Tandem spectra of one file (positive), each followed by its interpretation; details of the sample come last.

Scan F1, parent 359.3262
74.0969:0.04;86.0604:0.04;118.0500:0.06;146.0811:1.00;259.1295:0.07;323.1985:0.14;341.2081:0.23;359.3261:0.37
Tentative formulas, best first: C20H43N2O3+ (50% of fragment height). The first would be C20H42N2O3 as [M+H]+. Assuming C20H43N2O3+: assigned ions: 146.0811 C6H12NO3+, 118.0500 C4H8NO3+, 86.0604 C4H8NO+, 74.0969 C4H12N+. RT 258 s.

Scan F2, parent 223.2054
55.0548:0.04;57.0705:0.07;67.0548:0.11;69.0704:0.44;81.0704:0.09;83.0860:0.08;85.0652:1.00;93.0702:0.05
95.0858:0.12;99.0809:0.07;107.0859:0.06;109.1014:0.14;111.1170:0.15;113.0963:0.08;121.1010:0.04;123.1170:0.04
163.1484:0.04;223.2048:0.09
Likely formula C15H26O ([M+H]+, ion C15H27O+). Estimated probability 0.84. RT 263 s.
Fragment ions: 55.0548 C4H7+; 57.0705 C4H9+; 67.0548 C5H7+; 69.0704 C5H9+; 81.0704 C6H9+; 83.0860 C6H11+; 85.0652 C5H9O+; 93.0702 C7H9+; 95.0858 C7H11+; 99.0809 C6H11O+; 107.0859 C8H11+; 109.1014 C8H13+; 111.1170 C8H15+; 113.0963 C7H13O+; 121.1010 C9H13+; 123.1170 C9H15+; 163.1484 C12H19+; 223.2048 C15H27O+ (precursor)

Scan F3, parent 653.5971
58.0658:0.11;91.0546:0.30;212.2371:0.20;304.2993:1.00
Tentative formulas, best first: C43H77N2O2+ (79% of fragment height). The first would be C43H76N2O2 as [M+H]+. Assuming C43H77N2O2+: fragments: 304.2993 C21H38N+, 212.2371 C14H30N+, 91.0546 C7H7+, 58.0658 C3H8N+. RT 265 s.

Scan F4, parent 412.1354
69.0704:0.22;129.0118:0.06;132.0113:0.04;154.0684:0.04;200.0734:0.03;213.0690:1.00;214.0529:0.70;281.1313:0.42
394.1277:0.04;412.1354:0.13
Tentative formulas, best first: C18H26N3O4S2+ (81% of fragment height). Fragments with one fitting formula: 69.0704 C5H9+. RT 292 s.

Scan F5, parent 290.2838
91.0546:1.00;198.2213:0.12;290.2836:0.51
[M]+ of C20H36N; probably benzyl-dimethyl-undecylazanium, CCCCCCCCCCC[N+](C)(C)Cc1ccccc1 or a near isomer. Estimated probability 0.75. RT 317 s.
Candidates for C20H36N [M]+, with the chance of each: benzyl-dimethyl-undecylazanium, CCCCCCCCCCC[N+](C)(C)Cc1ccccc1, p=0.75; none of these, p=0.25
Fragment ions: 91.0546 C7H7+; 198.2213 C13H28N+; 290.2836 C20H36N+ (precursor)

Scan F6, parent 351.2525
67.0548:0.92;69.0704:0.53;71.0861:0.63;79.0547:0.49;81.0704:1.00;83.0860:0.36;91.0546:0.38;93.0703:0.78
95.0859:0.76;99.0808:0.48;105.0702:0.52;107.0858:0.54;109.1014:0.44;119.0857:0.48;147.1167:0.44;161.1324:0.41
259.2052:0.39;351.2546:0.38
A weak lead: MG 18:3;O, C21H36O5, [M+H-H2O]+. Estimated probability 0.65. RT 319 s.
Fragment ions: 67.0548 C5H7+; 69.0704 C5H9+; 71.0861 C5H11+; 79.0547 C6H7+; 81.0704 C6H9+; 83.0860 C6H11+; 91.0546 C7H7+; 93.0703 C7H9+; 95.0859 C7H11+; 99.0808 C6H11O+; 105.0702 C8H9+; 107.0858 C8H11+; 109.1014 C8H13+; 119.0857 C9H11+; 147.1167 C11H15+; 161.1324 C12H17+; 259.2052 C18H27O+; 351.2546 C21H35O4+ (precursor)

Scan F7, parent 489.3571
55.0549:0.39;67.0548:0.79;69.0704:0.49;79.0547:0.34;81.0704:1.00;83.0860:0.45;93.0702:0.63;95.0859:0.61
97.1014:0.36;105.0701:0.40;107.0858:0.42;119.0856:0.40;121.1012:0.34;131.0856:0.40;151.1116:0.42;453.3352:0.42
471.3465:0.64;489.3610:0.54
Precursor loses H2O to 471.3465. Fragments with one fitting formula: 151.1116 C10H15O+, 131.0856 C10H11+, 121.1012 C9H13+, 119.0856 C9H11+, 107.0858 C8H11+, 105.0701 C8H9+, 97.1014 C7H13+, 95.0859 C7H11+, 93.0702 C7H9+, 83.0860 C6H11+, 81.0704 C6H9+, 79.0547 C6H7+. RT 332 s.

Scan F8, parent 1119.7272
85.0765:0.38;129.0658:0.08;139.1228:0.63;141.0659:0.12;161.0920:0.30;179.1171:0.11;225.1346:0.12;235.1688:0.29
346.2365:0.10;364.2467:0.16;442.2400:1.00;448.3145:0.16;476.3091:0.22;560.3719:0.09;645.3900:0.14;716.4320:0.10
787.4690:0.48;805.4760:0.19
Fragments with one fitting formula: 161.0920 C6H13N2O3+, 141.0659 C6H9N2O2+, 139.1228 C8H15N2+, 129.0658 C5H9N2O2+, 85.0765 C4H9N2+. RT 339 s.

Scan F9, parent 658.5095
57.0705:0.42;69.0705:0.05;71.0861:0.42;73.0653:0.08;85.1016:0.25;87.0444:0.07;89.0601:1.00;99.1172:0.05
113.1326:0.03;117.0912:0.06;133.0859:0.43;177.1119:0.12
Tentatively C13-Alcohol-10-ethoxylate, CCCCCCCCCCCCCOCCOCCOCCOCCOCCOCCOCCOCCOCCOCCO or a related isomer (C33H68O11, [M+NH4]+). Estimated probability 0.53. RT 343 s.
Candidates for C33H68O11 [M+NH4]+, with the chance of each: C13-Alcohol-10-ethoxylate, CCCCCCCCCCCCCOCCOCCOCCOCCOCCOCCOCCOCCOCCOCCO, p=0.38; CC(C)CCCCCCCCCCOCCOCCOCCOCCOCCOCCOCCOCCOCCOCCO, p=0.04; none of these, p=0.58
Fragment ions: 57.0705 C4H9+; 69.0705 C5H9+; 71.0861 C5H11+; 73.0653 C4H9O+; 85.1016 C6H13+; 87.0444 C4H7O2+; 89.0601 C4H9O2+; 99.1172 C7H15+; 117.0912 C6H13O2+; 133.0859 C6H13O3+; 177.1119 C8H17O4+

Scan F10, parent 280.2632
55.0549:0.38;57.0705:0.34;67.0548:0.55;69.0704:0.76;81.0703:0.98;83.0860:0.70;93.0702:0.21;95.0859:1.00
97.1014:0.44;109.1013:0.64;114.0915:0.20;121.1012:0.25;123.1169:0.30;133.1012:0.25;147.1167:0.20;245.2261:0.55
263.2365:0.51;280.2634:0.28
A weak lead: FA 18:2 amide, C18H33NO, [M+H]+. Estimated probability 0.66. RT 348 s.
Fragment ions: 55.0549 C4H7+; 57.0705 C4H9+; 67.0548 C5H7+; 69.0704 C5H9+; 81.0703 C6H9+; 83.0860 C6H11+; 93.0702 C7H9+; 95.0859 C7H11+; 97.1014 C7H13+; 109.1013 C8H13+; 114.0915 C6H12NO+; 121.1012 C9H13+; 123.1169 C9H15+; 133.1012 C10H13+; 147.1167 C11H15+; 245.2261 C18H29+; 263.2365 C18H31O+; 280.2634 C18H34NO+ (precursor)

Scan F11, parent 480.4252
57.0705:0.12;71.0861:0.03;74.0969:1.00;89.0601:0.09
Ion formula probably C26H58NO6+. Class: Organooxygen compounds. Estimated probability 0.87. RT 354 s.
Fragment ions: 57.0705 C4H9+

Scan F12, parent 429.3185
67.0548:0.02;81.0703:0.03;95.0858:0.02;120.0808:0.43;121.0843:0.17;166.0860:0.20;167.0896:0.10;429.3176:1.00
Fragments with one fitting formula: 120.0808 C8H10N+, 95.0858 C7H11+, 81.0703 C6H9+, 67.0548 C5H7+. RT 357 s.

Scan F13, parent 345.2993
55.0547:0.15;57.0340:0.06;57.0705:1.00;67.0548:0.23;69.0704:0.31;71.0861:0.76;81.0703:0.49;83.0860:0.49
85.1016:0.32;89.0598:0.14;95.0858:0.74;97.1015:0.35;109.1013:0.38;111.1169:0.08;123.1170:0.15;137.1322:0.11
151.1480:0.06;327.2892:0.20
Probably MG 17:0, C20H40O4, as [M+H]+. Estimated probability 0.70. RT 362 s.
Fragment ions: 55.0547 C4H7+; 57.0340 C3H5O+; 57.0705 C4H9+; 67.0548 C5H7+; 69.0704 C5H9+; 71.0861 C5H11+; 81.0703 C6H9+; 83.0860 C6H11+; 85.1016 C6H13+; 95.0858 C7H11+; 97.1015 C7H13+; 109.1013 C8H13+; 111.1169 C8H15+; 123.1170 C9H15+; 137.1322 C10H17+; 151.1480 C11H19+; 327.2892 C20H39O3+

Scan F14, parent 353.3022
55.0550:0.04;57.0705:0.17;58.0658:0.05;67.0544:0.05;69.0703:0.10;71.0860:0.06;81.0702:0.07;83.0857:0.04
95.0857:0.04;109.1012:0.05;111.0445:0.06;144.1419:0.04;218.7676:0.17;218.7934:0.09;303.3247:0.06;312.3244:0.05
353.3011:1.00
Fragments with one fitting formula: 111.0445 C6H7O2+, 109.1012 C8H13+, 95.0857 C7H11+, 83.0857 C6H11+, 81.0702 C6H9+, 71.0860 C5H11+, 69.0703 C5H9+, 67.0544 C5H7+. RT 375 s.

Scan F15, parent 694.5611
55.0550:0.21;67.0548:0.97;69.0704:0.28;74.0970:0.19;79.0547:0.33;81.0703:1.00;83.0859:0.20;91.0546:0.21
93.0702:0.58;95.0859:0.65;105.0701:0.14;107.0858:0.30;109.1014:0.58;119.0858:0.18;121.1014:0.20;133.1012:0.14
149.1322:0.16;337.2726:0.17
Fragments with one fitting formula: 149.1322 C11H17+, 133.1012 C10H13+, 121.1014 C9H13+, 119.0858 C9H11+, 109.1014 C8H13+, 107.0858 C8H11+, 105.0701 C8H9+, 95.0859 C7H11+, 93.0702 C7H9+, 91.0546 C7H7+, 83.0859 C6H11+, 81.0703 C6H9+, 79.0547 C6H7+, 69.0704 C5H9+. RT 393 s.

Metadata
Organism or sample type: Streptomyces sp.
Mass spectrometer: Q Exactive HF
Project: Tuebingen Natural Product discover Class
